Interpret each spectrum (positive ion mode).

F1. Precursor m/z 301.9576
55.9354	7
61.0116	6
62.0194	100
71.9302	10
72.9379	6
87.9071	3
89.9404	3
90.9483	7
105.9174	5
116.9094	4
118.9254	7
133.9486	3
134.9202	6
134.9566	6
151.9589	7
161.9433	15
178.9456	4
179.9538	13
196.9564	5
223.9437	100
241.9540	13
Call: Likely inorganic or metal-containing ion. Estimated probability 0.80. RT = 1.4 min

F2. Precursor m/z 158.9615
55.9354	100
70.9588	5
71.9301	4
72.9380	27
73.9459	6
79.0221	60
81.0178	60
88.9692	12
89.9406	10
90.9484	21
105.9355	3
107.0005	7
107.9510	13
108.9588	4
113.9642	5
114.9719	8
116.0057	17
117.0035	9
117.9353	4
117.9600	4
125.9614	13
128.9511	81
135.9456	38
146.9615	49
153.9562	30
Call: Likely inorganic or metal-containing ion. Estimated probability 0.80. RT = 1.5 min

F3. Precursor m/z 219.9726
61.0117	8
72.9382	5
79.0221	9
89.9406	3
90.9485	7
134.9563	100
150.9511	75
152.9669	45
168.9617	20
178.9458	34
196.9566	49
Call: Likely inorganic or metal-containing ion. Estimated probability 0.80. RT = 1.5 min

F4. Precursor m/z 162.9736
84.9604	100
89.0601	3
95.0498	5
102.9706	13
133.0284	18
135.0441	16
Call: Reads as calcium adduct ion (CaC3H7O3S+). Estimated probability 0.60. RT = 1.5 min

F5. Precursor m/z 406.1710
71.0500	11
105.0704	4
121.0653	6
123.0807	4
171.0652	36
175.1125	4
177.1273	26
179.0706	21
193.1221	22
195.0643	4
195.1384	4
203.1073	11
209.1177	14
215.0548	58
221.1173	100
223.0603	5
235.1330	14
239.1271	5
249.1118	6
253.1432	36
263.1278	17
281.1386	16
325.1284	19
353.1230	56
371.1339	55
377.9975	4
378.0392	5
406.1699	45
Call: Tentative composition C17H28NO10+. This scan alone may not settle the call. Estimated probability 0.82. RT = 1.4 min.
Assigned peaks: m/z 71.0500 C4H7O+; m/z 121.0653 C8H9O+; m/z 171.0652 C8H11O4+; m/z 175.1125 C12H15O+; m/z 177.1273 C12H17O+; m/z 179.0706 C10H11O3+; m/z 193.1221 C12H17O2+; m/z 203.1073 C13H15O2+; m/z 209.1177 C12H17O3+; m/z 221.1173 C13H17O3+; m/z 223.0603 C11H11O5+; m/z 235.1330 C14H19O3+; m/z 263.1278 C15H19O4+; m/z 281.1386 C15H21O5+; m/z 325.1284 C16H21O7+ (loss of CH7NO3); m/z 371.1339 C17H23O9+ (loss of H2O + NH3); m/z 406.1699 C17H28NO10+ precursor

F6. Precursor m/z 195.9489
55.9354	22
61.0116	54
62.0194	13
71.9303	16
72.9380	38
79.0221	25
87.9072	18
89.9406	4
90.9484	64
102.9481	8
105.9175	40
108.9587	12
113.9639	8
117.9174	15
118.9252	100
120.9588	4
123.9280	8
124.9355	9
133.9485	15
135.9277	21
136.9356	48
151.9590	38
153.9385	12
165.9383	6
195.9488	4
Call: Likely inorganic or metal-containing ion. Estimated probability 0.80. RT = 1.4 min

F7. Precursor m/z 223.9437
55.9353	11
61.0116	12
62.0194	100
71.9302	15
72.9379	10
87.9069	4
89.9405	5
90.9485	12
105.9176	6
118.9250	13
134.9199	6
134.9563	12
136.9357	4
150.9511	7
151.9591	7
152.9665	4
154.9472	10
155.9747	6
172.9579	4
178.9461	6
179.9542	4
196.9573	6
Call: Likely inorganic or metal-containing ion. Estimated probability 0.80. RT = 1.4 min

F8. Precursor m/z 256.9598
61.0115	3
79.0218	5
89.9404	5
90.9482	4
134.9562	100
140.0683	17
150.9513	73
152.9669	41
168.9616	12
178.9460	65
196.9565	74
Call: Likely inorganic or metal-containing ion. Estimated probability 0.80. RT = 1.5 min

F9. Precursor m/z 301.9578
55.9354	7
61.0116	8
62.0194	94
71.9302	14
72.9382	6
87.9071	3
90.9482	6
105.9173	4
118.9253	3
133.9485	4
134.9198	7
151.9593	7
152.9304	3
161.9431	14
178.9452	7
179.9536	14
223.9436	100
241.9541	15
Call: Likely inorganic or metal-containing ion. Estimated probability 0.80. RT = 1.5 min

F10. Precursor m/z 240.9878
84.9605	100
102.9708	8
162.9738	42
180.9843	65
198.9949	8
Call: Likely inorganic or metal-containing ion. Estimated probability 0.80. RT = 1.5 min

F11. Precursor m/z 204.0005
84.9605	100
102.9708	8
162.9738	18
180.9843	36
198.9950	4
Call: Likely inorganic or metal-containing ion. Estimated probability 0.80. RT = 1.5 min

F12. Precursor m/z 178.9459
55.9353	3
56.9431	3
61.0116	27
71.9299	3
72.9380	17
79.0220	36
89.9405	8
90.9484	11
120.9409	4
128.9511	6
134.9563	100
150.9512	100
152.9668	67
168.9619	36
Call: Likely inorganic or metal-containing ion. Estimated probability 0.80. RT = 1.5 min

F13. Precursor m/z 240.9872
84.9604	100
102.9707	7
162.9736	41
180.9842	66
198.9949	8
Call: Likely inorganic or metal-containing ion. Estimated probability 0.80. RT = 1.4 min

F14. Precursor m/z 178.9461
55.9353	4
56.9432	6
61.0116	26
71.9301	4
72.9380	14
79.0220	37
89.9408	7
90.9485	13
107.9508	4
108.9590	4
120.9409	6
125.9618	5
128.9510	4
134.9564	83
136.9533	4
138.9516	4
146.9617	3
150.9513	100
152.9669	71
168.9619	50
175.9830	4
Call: Likely inorganic or metal-containing ion. Estimated probability 0.80. RT = 1.5 min

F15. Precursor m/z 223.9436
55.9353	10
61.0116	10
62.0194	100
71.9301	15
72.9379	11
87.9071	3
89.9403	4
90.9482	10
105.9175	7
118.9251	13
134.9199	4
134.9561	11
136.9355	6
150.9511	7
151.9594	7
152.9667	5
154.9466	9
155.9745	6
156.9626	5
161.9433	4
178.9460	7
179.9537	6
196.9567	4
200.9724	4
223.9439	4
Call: Likely inorganic or metal-containing ion. Estimated probability 0.80. RT = 1.5 min

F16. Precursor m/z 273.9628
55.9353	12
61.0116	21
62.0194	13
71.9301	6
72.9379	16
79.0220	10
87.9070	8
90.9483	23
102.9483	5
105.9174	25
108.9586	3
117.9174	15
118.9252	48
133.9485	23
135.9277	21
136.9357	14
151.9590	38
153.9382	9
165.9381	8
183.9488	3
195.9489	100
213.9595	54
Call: Likely inorganic or metal-containing ion. Estimated probability 0.80. RT = 1.4 min

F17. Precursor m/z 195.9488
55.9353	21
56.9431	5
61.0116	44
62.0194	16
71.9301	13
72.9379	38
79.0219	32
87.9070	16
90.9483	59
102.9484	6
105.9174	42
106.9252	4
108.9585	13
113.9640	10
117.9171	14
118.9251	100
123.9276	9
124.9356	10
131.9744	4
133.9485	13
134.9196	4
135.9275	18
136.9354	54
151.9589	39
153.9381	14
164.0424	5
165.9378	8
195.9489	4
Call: Likely inorganic or metal-containing ion. Estimated probability 0.80. RT = 1.5 min

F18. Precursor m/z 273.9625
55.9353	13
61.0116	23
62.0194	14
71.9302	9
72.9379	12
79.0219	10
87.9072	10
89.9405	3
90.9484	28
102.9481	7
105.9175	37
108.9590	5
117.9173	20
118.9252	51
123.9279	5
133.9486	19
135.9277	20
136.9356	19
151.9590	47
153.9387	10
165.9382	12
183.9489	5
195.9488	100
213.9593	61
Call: Likely inorganic or metal-containing ion. Estimated probability 0.80. RT = 1.5 min

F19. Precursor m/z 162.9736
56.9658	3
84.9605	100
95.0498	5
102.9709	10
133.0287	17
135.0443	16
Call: Reads as calcium adduct ion (CaC3H7O3S+). Estimated probability 0.60. RT = 1.4 min

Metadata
Source: Secamone ligustrifolia
Mass spectrometer: Q Exactive
Study design: A toy ecometabolomics dataset of leaf extracts from many tropical plant species, each species sampled once or twice. It was built for a workshop on synthesising plant metabolomics with biodiversity and ecology. There is no treatment contrast.
Material: leaves
Extract: ethyl acetate (100%)
Method: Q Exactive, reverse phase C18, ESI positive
Project: sdiv ecometabolomics toydataset
